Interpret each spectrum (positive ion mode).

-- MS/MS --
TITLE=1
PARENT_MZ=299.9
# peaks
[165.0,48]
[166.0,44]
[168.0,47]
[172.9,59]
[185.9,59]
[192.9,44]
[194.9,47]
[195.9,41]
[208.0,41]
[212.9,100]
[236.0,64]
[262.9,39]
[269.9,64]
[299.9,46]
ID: Reads as inorganic or metal-containing ion. RT 73 s.

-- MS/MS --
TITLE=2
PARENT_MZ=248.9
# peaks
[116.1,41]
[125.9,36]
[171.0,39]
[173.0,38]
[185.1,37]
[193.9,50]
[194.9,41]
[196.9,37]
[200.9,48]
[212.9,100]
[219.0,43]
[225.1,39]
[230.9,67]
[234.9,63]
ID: Reads as inorganic or metal-containing ion. RT 88 s.

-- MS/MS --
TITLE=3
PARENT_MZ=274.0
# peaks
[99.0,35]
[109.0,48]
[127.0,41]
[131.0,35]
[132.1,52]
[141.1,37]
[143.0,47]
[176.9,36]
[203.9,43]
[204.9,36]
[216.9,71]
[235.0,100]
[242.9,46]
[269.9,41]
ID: Reads as inorganic or metal-containing ion. RT 90 s.

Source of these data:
Organism listed for the study: Bryozoan and Tunicates
MS platform: maXis
Study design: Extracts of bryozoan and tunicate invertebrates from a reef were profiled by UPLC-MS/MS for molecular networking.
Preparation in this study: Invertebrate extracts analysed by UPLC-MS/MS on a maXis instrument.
Run details: material: invertebrate extract (bryozoan or tunicate); method: UPLC-MS/MS, maXis
Study: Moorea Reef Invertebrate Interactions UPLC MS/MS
